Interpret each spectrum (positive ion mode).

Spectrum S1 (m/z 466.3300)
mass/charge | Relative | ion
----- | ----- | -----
155.0099 | 0.04 | 
184.0768 | 0.03 | 
294.3164 | 1.00 | C20H40N+ (C3H9O6P lost)
295.3196 | 0.22 | 
312.3252 | 0.26 | 
313.3303 | 0.04 | 
392.2957 | 0.05 | C20H43NO4P+ (C3H6O2 lost)
393.2955 | 0.02 | 
448.3184 | 0.04 | 
466.3311 | 0.12 | C23H49NO6P+ precursor
Assignment: A weak lead: LPE O-18:1, C23H48NO6P, [M+H]+. Another ion of the same compound would help confirm this. Retention 468 s.

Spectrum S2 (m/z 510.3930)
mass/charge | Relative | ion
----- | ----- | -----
86.0980 | 0.12 | 
104.1079 | 0.94 | C5H14NO+
105.1104 | 0.04 | 
125.0005 | 0.32 | C2H6O4P+
140.0668 | 0.07 | 
181.0222 | 0.04 | 
184.0742 | 1.00 | 
185.0777 | 0.04 | 
508.3779 | 0.05 | 
510.3912 | 0.82 | C26H57NO6P+ precursor
Assignment: Likely the lipid LPC O-18:0 (C26H56NO6P, [M+H]+). Retention 472 s.

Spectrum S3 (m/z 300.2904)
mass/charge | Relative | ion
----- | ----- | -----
62.0631 | 0.10 | 
71.0878 | 0.06 | 
81.0713 | 0.09 | 
85.1032 | 0.09 | 
95.0869 | 0.21 | C7H11+
109.1025 | 0.12 | C8H13+ (C10H25NO2 lost)
282.2798 | 1.00 | C18H36NO+ (H2O lost)
283.2649 | 0.62 | C18H35O2+ (NH3 lost)
284.2640 | 0.10 | 
300.2895 | 0.06 | C18H38NO2+ precursor
Assignment: [M+H]+ of C18H37NO2; probably Palmitoylethanolamide, CCCCCCCCCCCCCCCC(=O)NCCO or a near isomer. A better scan would help confirm this. Retention 480 s.
Possible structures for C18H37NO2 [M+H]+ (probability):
- Palmitoylethanolamide, CCCCCCCCCCCCCCCC(=O)NCCO: 0.38
- N-(3-hydroxypropyl)pentadecanamide, CCCCCCCCCCCCCCC(=O)NCCCO: 0.04
- other: 0.58

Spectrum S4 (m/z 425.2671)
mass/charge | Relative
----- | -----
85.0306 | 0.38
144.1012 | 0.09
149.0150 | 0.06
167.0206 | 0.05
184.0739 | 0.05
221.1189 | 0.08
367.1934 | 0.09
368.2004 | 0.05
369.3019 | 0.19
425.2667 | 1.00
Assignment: Best ion formula, uncertain: C20H42O7P+. A better scan would help confirm this. Retention 482 s.

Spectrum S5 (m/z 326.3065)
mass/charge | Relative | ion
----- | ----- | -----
69.0710 | 0.11 | C5H9+
81.0708 | 0.16 | C6H9+
83.0864 | 0.14 | C6H11+
95.0864 | 0.18 | C7H11+
121.1019 | 0.13 | C9H13+
135.1168 | 0.20 | C10H15+ (C10H25NO2 lost)
308.2955 | 1.00 | C20H38NO+ (H2O lost)
309.2811 | 0.48 | C20H37O2+ (NH3 lost)
310.2815 | 0.12 | 
326.3056 | 0.22 | C20H40NO2+ precursor
Assignment: A weak lead: NAE 18:1, C20H39NO2, [M+H]+. Retention 488 s.

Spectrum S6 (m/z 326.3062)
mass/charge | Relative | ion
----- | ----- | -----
83.0868 | 0.19 | C6H11+
95.0866 | 0.25 | C7H11+
97.1021 | 0.15 | C7H13+
107.0868 | 0.15 | C8H11+
109.1016 | 0.18 | C8H13+
121.1016 | 0.29 | C9H13+
135.1183 | 0.26 | C10H15+ (C10H25NO2 lost)
308.2955 | 1.00 | C20H38NO+ (H2O lost)
309.2813 | 0.61 | C20H37O2+ (NH3 lost)
326.3061 | 0.21 | C20H40NO2+ precursor
Assignment: A weak lead: NAE 18:1, C20H39NO2, [M+H]+. Retention 490 s.

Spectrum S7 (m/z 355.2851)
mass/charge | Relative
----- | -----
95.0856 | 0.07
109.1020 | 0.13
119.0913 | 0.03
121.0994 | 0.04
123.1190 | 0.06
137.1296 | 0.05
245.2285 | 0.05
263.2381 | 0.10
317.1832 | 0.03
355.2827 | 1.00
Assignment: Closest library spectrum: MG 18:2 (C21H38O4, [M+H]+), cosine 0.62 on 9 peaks; too weak to name it. Candidate ion formulas, none certain: C21H39O4+, score 0.62. The first would be C21H38O4 as [M+H]+. Assuming C21H39O4+: peaks explained: 263.2381 C18H31O+, 245.2285 C18H29+, 109.1020 C8H13+, 95.0856 C7H11+. Retention 490 s.

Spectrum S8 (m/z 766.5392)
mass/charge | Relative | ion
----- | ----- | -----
184.0737 | 0.25 | 
203.1806 | 0.07 | C15H23+
265.2531 | 0.05 | C18H33O+
339.2911 | 0.25 | C21H39O3+
340.2897 | 0.06 | 
578.5220 | 0.16 | 
625.5191 | 1.00 | 
626.5220 | 0.50 | 
627.5282 | 0.11 | 
629.5497 | 0.07 | 
Assignment: Ion formula C43H77NO8P+; adduct and structure open. Retention 498 s.

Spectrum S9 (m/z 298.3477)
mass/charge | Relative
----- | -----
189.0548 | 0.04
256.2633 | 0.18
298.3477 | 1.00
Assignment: Ion formula C20H44N+; adduct and structure open. A better scan would help confirm this. Retention 500 s.

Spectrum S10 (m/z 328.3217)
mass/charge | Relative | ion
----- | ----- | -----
71.0867 | 0.08 | C5H11+
81.0706 | 0.10 | C6H9+
85.1031 | 0.08 | 
95.0859 | 0.16 | C7H11+
109.1024 | 0.15 | C8H13+
123.1148 | 0.09 | 
310.3109 | 1.00 | C20H40NO+ (H2O lost)
311.2976 | 0.78 | 
312.3021 | 0.09 | 
326.3742 | 0.05 | 
Assignment: [M+H]+ of C20H41NO2; probably NAE 18:0, CCCCCCCCCCCCCCCCCC(=O)NCCO or a near isomer. Likely class: Organonitrogen compounds. Retention 524 s.
Possible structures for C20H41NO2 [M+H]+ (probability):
- NAE 18:0, CCCCCCCCCCCCCCCCCC(=O)NCCO: 0.79
- other: 0.21

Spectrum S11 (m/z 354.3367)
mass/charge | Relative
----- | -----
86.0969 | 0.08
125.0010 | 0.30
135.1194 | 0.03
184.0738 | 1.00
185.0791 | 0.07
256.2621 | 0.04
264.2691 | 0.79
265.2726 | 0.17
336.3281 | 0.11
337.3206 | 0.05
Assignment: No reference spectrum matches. Formula: undetermined. Mass differences fit H2O to 336.3281. Low-mass fragments fit 86.0969 C5H12N+. Retention 530 s.

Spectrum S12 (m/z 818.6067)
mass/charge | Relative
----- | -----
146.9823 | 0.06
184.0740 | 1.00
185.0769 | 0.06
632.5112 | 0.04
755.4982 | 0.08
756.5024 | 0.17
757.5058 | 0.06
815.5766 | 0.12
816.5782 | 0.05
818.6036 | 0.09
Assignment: C48H85NO7P+; most likely C48H84NO7P as [M+H]+. No structure assigned. Likely class: Glycerophospholipids. Retention 541 s.

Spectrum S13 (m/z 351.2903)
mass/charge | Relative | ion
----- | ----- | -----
95.0865 | 0.06 | C7H11+
107.0867 | 0.07 | C8H11+
149.1328 | 0.06 | C11H17+
167.1433 | 0.12 | C11H19O+ (C11H20O2 lost)
179.1434 | 0.09 | C12H19O+ (C10H20O2 lost)
184.0742 | 0.06 | 
305.2848 | 0.08 | C21H37O+ (CH2O2 lost)
333.2797 | 0.33 | C22H37O2+ (H2O lost)
334.2815 | 0.07 | 
351.2901 | 1.00 | C22H39O3+ precursor
Assignment: Tentatively 3,4-Dimethyl-5-pentyl-2-furanundecanoic acid, CCCCCc1oc(CCCCCCCCCCC(=O)O)c(C)c1C or a related isomer (C22H38O3, [M+H]+). Retention 552 s.
Possible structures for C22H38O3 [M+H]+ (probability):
- 3,4-Dimethyl-5-pentyl-2-furanundecanoic acid, CCCCCc1oc(CCCCCCCCCCC(=O)O)c(C)c1C: 0.51
- other: 0.49

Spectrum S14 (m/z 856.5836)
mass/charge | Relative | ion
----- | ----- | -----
146.9822 | 0.34 | C2H5NaO4P+
184.0738 | 0.29 | 
651.5356 | 0.15 | 
673.5174 | 0.75 | 
674.5206 | 0.37 | 
675.5231 | 0.08 | 
797.5094 | 0.73 | C45H75NaO8P+ (C3H9N lost)
798.5130 | 0.39 | 
799.5161 | 0.09 | 
856.5833 | 1.00 | C48H84NNaO8P+ precursor
Assignment: A weak lead: PC 40:6, C48H84NO8P, [M+Na]+. Retention 571 s.

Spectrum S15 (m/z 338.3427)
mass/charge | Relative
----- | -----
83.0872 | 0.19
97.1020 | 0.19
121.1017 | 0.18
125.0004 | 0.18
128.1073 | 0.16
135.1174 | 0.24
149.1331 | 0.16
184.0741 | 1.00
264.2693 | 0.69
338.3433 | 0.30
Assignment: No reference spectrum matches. Formula: undetermined. Low-mass fragments fit 135.1174 C10H15+, 121.1017 C9H13+, 97.1020 C7H13+. Retention 584 s.

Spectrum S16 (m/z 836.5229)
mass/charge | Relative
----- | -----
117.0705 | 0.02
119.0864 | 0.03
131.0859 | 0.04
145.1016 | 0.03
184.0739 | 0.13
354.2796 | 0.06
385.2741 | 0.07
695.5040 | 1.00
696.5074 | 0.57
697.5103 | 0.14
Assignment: Ion formula C49H75NO8P+; adduct and structure open. Retention 597 s.

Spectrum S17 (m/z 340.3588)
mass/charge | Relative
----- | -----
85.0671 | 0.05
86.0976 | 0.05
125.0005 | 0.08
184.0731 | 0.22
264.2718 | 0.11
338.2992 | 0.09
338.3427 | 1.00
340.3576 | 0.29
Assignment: Ion formula C22H46NO+; adduct and structure open. A better scan would help confirm this. Retention 603 s.

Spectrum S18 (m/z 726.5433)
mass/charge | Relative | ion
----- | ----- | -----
146.9826 | 0.14 | 
184.0746 | 1.00 | 
337.2741 | 0.82 | C21H37O3+
338.2777 | 0.15 | 
339.2895 | 0.69 | C21H39O3+
340.2924 | 0.16 | 
390.2771 | 0.16 | C20H41NO4P+
585.5253 | 0.13 | C39H69O3+ (C2H8NO4P lost)
587.5388 | 0.07 | 
589.5180 | 0.18 | 
Assignment: Ion formula C41H77NO7P+; adduct and structure open. A better scan would help confirm this. Retention 605 s.

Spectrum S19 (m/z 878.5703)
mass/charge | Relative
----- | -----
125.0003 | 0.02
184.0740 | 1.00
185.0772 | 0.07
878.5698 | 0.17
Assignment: Likely the lipid PC 44:12 (C52H80NO8P, [M+H]+). Retention 609 s.

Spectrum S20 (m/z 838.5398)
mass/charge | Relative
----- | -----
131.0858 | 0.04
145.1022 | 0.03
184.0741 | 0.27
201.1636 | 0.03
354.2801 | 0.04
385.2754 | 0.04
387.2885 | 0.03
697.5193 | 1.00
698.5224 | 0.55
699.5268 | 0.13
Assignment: Ion formula C49H77NO8P+; adduct and structure open. Retention 609 s.

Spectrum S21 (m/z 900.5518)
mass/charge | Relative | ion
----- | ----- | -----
146.9820 | 0.35 | C2H5NaO4P+
513.2377 | 0.08 | 
695.5031 | 0.11 | 
717.4857 | 1.00 | 
718.4879 | 0.52 | 
719.4924 | 0.14 | 
841.4793 | 0.65 | C49H71NaO8P+ (C3H9N lost)
842.4810 | 0.37 | 
843.4849 | 0.08 | 
900.5524 | 0.94 | C52H80NNaO8P+ precursor
Assignment: Likely the lipid PC 44:12 (C52H80NO8P, [M+Na]+). Retention 611 s.

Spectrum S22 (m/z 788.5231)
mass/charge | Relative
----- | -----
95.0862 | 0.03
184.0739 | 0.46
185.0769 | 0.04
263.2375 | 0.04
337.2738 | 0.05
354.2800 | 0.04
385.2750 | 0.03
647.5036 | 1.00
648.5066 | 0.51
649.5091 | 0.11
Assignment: Ion formula C45H75NO8P+; adduct and structure open. Retention 614 s.

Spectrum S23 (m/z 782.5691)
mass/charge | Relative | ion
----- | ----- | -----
146.9822 | 0.20 | C2H5NaO4P+
184.0739 | 1.00 | 
185.0768 | 0.10 | 
597.4848 | 0.06 | 
599.5009 | 0.08 | C37H68NaO4+ (C5H14NO4P lost)
721.4786 | 0.06 | 
723.4924 | 0.10 | 
779.5421 | 0.06 | 
780.5508 | 0.13 | 
782.5673 | 0.21 | C42H82NNaO8P+ precursor
Assignment: Ion formula C42H82NNaO8P+; adduct and structure open. Likely class: Glycerophospholipids. A better scan would help confirm this. Retention 625 s.

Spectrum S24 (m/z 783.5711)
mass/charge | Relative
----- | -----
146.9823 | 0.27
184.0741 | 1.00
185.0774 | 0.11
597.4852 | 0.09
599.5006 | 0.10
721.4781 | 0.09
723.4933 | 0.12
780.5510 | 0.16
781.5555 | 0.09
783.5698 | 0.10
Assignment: Ion formula C42H82NNaO8P+; adduct and structure open. Likely class: Glycerophospholipids. What was isolated is the M+1 isotope of that ion. Retention 627 s.

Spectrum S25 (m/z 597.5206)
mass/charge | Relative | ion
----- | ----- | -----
115.0877 | 1.00 | C5H11N2O+
116.0718 | 0.25 | C5H10NO2+
319.2765 | 0.18 | C20H35N2O+
337.2853 | 0.49 | C20H37N2O2+
338.2741 | 0.39 | 
355.2946 | 0.66 | 
357.3093 | 0.16 | 
373.3095 | 0.21 | 
497.2786 | 0.17 | 
597.5207 | 0.78 | C35H69N2O5+ precursor
Assignment: C35H69N2O5+; most likely C35H68N2O5 as [M+H]+. No structure assigned. Retention 628 s.
Possible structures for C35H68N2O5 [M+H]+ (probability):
- CCCCCCCCCCCCC(CC(=O)NC(CCCN)C(=O)O)OC(=O)CCCCCCCCCCCC(C)C (in silico): 0.07
- CC(C)CCCCCCCCCCCC(=O)OC(CCCCCCCCCC(C)C)CC(=O)NC(CCCN)C(=O)O (in silico): 0.05
- other: 0.88

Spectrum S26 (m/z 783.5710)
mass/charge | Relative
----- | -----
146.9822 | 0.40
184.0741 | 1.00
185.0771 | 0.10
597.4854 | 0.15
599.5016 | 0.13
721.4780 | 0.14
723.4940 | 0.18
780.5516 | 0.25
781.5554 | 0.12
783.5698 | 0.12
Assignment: Ion formula C42H82NNaO8P+; adduct and structure open. Likely class: Glycerophospholipids. What was isolated is the M+1 isotope of that ion. Retention 629 s.

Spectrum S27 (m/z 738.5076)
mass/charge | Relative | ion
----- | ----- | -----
184.0740 | 0.84 | 
185.0767 | 0.12 | 
239.2367 | 0.05 | 
313.2747 | 0.31 | C19H37O3+
314.2779 | 0.06 | 
328.2631 | 0.05 | 
597.4880 | 1.00 | 
598.4919 | 0.46 | 
599.4952 | 0.09 | 
735.5728 | 0.07 | 
Assignment: Ion formula C41H73NO8P+; adduct and structure open. Likely class: Glycerophospholipids. Retention 630 s.

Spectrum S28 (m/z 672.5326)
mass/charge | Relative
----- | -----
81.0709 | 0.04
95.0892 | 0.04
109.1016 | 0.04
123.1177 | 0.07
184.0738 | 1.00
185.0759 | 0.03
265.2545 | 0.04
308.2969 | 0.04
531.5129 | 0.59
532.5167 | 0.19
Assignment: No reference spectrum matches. Formula: undetermined. Mass differences fit C2H8NO4P to 531.5129. Low-mass fragments fit 123.1177 C9H15+. Retention 632 s.

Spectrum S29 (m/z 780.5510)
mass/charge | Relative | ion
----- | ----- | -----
146.9820 | 0.24 | C2H5NaO4P+
184.0738 | 1.00 | 
185.0772 | 0.06 | 
597.4860 | 0.10 | 
599.4992 | 0.08 | 
721.4765 | 0.11 | 
722.4805 | 0.05 | 
723.4924 | 0.09 | 
778.5401 | 0.08 | 
780.5524 | 0.18 | C42H80NNaO8P+ precursor
Assignment: Best ion formula, uncertain: C42H80NNaO8P+. Likely class: Glycerophospholipids. Retention 633 s.

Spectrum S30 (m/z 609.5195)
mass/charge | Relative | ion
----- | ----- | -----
115.0872 | 1.00 | C5H11N2O+
116.0700 | 0.16 | 
237.2240 | 0.14 | 
282.2792 | 0.13 | C18H36NO+
351.3023 | 0.59 | C21H39N2O2+
352.2848 | 0.36 | C21H38NO3+
369.3111 | 0.71 | C21H41N2O3+
387.3222 | 0.17 | C21H43N2O4+
591.5061 | 0.16 | 
609.5209 | 0.49 | C36H69N2O5+ precursor
Assignment: Tentatively CCCCCCCCCC=CCCCCCCCC(=O)OC(CCCCC)CCCCCC(=O)NC(CCCN)C(=O)O or a related isomer (C36H68N2O5, [M+H]+). Likely class: Carboxylic acids and derivatives. A better scan would help confirm this. Retention 634 s.

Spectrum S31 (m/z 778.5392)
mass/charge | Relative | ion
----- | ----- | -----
146.9824 | 0.33 | 
184.0738 | 1.00 | 
385.2738 | 0.21 | 
575.5056 | 0.08 | C37H67O4+
597.4863 | 0.17 | C32H70O7P+ (C12H7NO lost)
599.5007 | 0.08 | 
635.5037 | 0.10 | 
721.4784 | 0.17 | 
723.4935 | 0.10 | 
778.5390 | 0.08 | C44H77NO8P+ precursor
Assignment: C44H77NO8P+; most likely C44H76NO8P as [M+H]+. No structure assigned. Likely class: Glycerophospholipids. Retention 635 s.

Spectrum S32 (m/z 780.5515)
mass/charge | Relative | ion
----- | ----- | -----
146.9822 | 0.35 | C2H5NaO4P+
184.0739 | 1.00 | 
575.5049 | 0.08 | 
597.4862 | 0.16 | 
599.5007 | 0.12 | 
721.4791 | 0.17 | C39H71NaO8P+ (C3H9N lost)
722.4811 | 0.08 | 
723.4909 | 0.13 | 
778.5369 | 0.07 | 
780.5498 | 0.28 | C42H80NNaO8P+ precursor
Assignment: Best ion formula, uncertain: C42H80NNaO8P+. Retention 637 s.

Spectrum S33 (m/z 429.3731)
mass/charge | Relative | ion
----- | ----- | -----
149.0959 | 0.15 | C10H13O+
163.1136 | 0.12 | 
165.0917 | 1.00 | C10H13O2+
166.0961 | 0.11 | 
177.0915 | 0.17 | C11H13O2+
191.1062 | 0.13 | 
205.1235 | 0.19 | C13H17O2+
219.1382 | 0.07 | C14H19O2+
233.1564 | 0.06 | 
429.3708 | 0.13 | C29H49O2+ precursor
Assignment: C29H49O2+; most likely C29H48O2 as [M+H]+. No structure assigned. Likely class: Prenol lipids. A better scan would help confirm this. Retention 641 s.
Possible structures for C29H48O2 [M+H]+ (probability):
- Cc1c(C)c2c(c(C)c1O)CCC(C)(C=CCC(C)CCCC(C)CCCC(C)C)O2: 0.17
- Cc1c(C)c2c(c(C)c1O)CCC(C)(CCCC(C)CCCC(C)CCC1CC1C)O2: 0.05
- C=C(C)C(CCC(C)CCCC(C)C)CCC1(C)CCc2c(C)c(O)c(C)c(C)c2O1: 0.04
- CCCCCCCCCCCCCC=CCC1(C)CCc2c(C)c(O)c(C)c(C)c2O1: 0.03
- other: 0.71

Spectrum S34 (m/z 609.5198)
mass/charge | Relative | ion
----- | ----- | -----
115.0874 | 1.00 | C5H11N2O+
116.0724 | 0.17 | 
264.2680 | 0.49 | 
282.2815 | 0.16 | C18H36NO+
333.2891 | 0.18 | 
351.3027 | 0.62 | C21H39N2O2+
352.2875 | 0.25 | C21H38NO3+
369.3144 | 0.61 | C21H41N2O3+
370.3132 | 0.19 | 
609.5195 | 0.76 | C36H69N2O5+ precursor
Assignment: Best ion formula, uncertain: C36H69N2O5+. A better scan would help confirm this. Retention 644 s.

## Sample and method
Source given for the study: food metagenome
Mass spectrometer: maXis
Sample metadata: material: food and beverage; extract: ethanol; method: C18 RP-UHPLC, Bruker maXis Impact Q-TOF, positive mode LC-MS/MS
Project: Global Foodomics dataset 3500
